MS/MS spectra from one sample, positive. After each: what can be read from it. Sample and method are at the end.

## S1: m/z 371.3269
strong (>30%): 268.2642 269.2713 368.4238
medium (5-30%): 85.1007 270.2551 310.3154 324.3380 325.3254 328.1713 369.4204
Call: Best ion formula, uncertain: C21H43N2O3+. This scan alone may not settle the call. (p = 0.72). It comes off at 8.5 min.
Assigned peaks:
  268.2642 = C17H34NO+ (C4H9NO2 lost)
  85.1007 = C6H13+

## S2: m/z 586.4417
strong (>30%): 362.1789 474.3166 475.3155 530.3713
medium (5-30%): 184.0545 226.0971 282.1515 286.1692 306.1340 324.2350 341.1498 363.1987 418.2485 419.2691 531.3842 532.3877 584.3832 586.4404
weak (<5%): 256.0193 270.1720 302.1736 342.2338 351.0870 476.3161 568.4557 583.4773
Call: Best ion formula, uncertain: C36H61NO3P+. Likely class: Benzene and substituted derivatives. This scan alone may not settle the call. (p = 0.71). It comes off at 8.2 min.
Assigned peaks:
  586.4404 = C36H61NO3P+ precursor
  532.3877 = C32H55NO3P+ (C4H6 lost)
  530.3713 = C32H53NO3P+ (C4H8 lost)
  474.3166 = C28H45NO3P+ (C8H16 lost)
  419.2691 = C25H40O3P+ (C11H21N lost)
  418.2485 = C24H37NO3P+ (C12H24 lost)

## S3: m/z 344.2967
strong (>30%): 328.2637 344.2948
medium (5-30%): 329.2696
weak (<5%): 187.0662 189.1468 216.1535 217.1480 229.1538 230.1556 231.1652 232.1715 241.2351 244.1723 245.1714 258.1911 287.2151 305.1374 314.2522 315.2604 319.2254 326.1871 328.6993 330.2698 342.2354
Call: Best ion formula, uncertain: C23H38NO+. (p = 0.76). It comes off at 7.4 min.
Assigned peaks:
  344.2948 = C23H38NO+ precursor
  328.2637 = C22H34NO+ (CH4 lost)
  244.1723 = C16H22NO+ (C7H16 lost)
  230.1556 = C15H20NO+ (C8H18 lost)

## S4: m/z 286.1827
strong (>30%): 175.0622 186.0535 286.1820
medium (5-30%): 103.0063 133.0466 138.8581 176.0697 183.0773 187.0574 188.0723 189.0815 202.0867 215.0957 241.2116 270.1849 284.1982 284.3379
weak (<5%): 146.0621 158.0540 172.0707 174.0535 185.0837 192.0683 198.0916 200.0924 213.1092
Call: Probably not a sample metabolite as such: calcium adduct ion, CaC15H29NNa+. (p = 0.79). It comes off at 7.8 min.

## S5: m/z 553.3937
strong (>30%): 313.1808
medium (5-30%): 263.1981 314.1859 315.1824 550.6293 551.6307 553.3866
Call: Likely formula C30H58O5S ([M+Na]+, ion C30H58NaO5S+). (p = 0.70). It comes off at 7.7 min.
Structure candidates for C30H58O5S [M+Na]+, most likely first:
  Didodecyl 3,3'-sulphinylbispropionate, CCCCCCCCCCCCOC(=O)CC[S+]([O-])CCC(=O)OCCCCCCCCCCCC, p=0.37
  something else, p=0.63

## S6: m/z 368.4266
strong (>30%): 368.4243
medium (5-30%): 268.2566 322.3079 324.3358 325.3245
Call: Best ion formula, uncertain: C25H54N+. It comes off at 7.7 min.

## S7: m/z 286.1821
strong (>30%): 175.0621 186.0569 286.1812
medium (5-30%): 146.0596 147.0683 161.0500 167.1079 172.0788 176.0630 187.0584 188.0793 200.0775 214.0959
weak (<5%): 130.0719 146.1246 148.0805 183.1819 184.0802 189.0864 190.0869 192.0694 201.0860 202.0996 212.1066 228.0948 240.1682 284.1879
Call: Likely formula C18H23NO2 ([M+H]+, ion C18H24NO2+). Likely class: Quinolines and derivatives. This scan alone may not settle the call. (p = 0.81). It comes off at 8.4 min.
Structure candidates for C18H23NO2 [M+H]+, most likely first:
  1-hydroxy-2-(non-1-en-1-yl)quinolin-4-one, CCCCCCCC=Cc1cc(=O)c2ccccc2n1O, p=0.30
  CCCCCCCC=Cc1[nH]c2ccccc2c(=O)c1O (in silico), p=0.06
  something else, p=0.64
Assigned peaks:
  286.1812 = C18H24NO2+ precursor
  212.1066 = C14H14NO+ (C4H10O lost)
  190.0869 = C11H12NO2+ (C7H12 lost)
  186.0569 = C11H8NO2+ (C7H16 lost)
  167.1079 = C10H15O2+ (C8H9N lost)
  146.0596 = C9H8NO+ (C9H16O lost)

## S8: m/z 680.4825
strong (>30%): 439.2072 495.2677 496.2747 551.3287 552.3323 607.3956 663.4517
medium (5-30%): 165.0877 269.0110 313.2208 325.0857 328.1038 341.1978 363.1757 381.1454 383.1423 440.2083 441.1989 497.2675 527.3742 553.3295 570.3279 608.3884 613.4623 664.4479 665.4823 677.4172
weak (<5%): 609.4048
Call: Best ion formula, uncertain: C42H67NO4P+. (p = 0.86). It comes off at 7.6 min.
Assigned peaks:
  664.4479 = C41H63NO4P+ (CH4 lost)
  663.4517 = C42H64O4P+ (NH3 lost)
  609.4048 = C38H58O4P+ (C4H9N lost)
  608.3884 = C37H55NO4P+ (C5H12 lost)
  607.3956 = C38H56O4P+ (C4H11N lost)
  551.3287 = C34H48O4P+ (C8H19N lost)
  495.2677 = C30H40O4P+ (C12H27N lost)
  439.2072 = C26H32O4P+
  383.1423 = C22H24O4P+

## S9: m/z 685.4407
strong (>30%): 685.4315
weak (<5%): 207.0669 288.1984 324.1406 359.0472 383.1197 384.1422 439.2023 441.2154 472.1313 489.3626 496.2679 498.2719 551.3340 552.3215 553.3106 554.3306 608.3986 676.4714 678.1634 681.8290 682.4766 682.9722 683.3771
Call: Best ion formula, uncertain: C42H63NaO4P+. Another ion of the same compound would help confirm this. It comes off at 7.6 min.

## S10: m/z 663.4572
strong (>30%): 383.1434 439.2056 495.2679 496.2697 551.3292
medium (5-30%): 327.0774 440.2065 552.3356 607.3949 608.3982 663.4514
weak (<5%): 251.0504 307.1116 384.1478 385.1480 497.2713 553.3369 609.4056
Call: Likely Tris(2,4-di-tert-butylphenyl)phosphate, CC(C)(C)c1ccc(OP(=O)(Oc2ccc(C(C)(C)C)cc2C(C)(C)C)Oc2ccc(C(C)(C)C)cc2C(C)(C)C)c(C(C)(C)C)c1 (C42H63O4P, [M+H]+). Likely class: Organic phosphoric acids and derivatives. (p = 0.83). It comes off at 7.6 min.
Structure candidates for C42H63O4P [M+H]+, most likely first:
  Tris(2,4-di-tert-butylphenyl)phosphate, CC(C)(C)c1ccc(OP(=O)(Oc2ccc(C(C)(C)C)cc2C(C)(C)C)Oc2ccc(C(C)(C)C)cc2C(C)(C)C)c(C(C)(C)C)c1, p=0.83
  something else, p=0.17
Assigned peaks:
  663.4514 = C42H64O4P+ precursor
  607.3949 = C38H56O4P+ (C4H8 lost)
  551.3292 = C34H48O4P+ (C8H16 lost)
  495.2679 = C30H40O4P+ (C12H24 lost)
  439.2056 = C26H32O4P+
  383.1434 = C22H24O4P+

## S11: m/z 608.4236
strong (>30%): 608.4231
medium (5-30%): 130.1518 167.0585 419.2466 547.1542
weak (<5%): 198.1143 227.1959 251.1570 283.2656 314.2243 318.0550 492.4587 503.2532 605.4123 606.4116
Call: Best ion formula, uncertain: C36H60NNaO3P+. Another ion of the same compound would help confirm this. It comes off at 8.1 min.

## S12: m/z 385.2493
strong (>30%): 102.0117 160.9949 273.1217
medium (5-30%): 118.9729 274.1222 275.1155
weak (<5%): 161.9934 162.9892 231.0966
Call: Likely formula C19H36N4S2 ([M+H]+, ion C19H37N4S2+). (p = 0.71). It comes off at 7.3 min.
Structure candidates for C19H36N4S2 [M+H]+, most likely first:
  6-(dioctylamino)-1H-1,3,5-triazine-2,4-dithione, CCCCCCCCN(CCCCCCCC)c1nc(=S)[nH]c(=S)[nH]1, p=0.10
  6-[bis(2-ethylhexyl)amino]-1H-1,3,5-triazine-2,4-dithione, CCCCC(CC)CN(CC(CC)CCCC)c1nc(=S)[nH]c(=S)[nH]1, p=0.06
  something else, p=0.84
Assigned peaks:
  273.1217 = C11H21N4S2+ (C8H16 lost)
  118.9729 = C2H3N2S2+

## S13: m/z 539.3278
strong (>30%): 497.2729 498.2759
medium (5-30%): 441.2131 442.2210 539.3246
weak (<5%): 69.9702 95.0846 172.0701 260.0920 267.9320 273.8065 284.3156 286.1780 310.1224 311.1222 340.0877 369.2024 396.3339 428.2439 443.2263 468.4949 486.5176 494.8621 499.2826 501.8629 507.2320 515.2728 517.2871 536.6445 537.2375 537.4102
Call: Best ion formula, uncertain: C31H49NaO4P+. Another ion of the same compound would help confirm this. Some main peaks are unassigned, so the spectrum may be mixed. It comes off at 7.4 min.

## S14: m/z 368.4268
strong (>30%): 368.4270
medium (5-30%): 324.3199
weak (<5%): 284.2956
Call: Best ion formula, uncertain: C25H54N+. This scan alone may not settle the call. It comes off at 7.8 min.

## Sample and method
Source: Pseudomonas aeruginosa
Acquired on: microTOF LC
Genotype: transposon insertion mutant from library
Strain: PA14
Extract: ethyl acetate/methanol
Dataset: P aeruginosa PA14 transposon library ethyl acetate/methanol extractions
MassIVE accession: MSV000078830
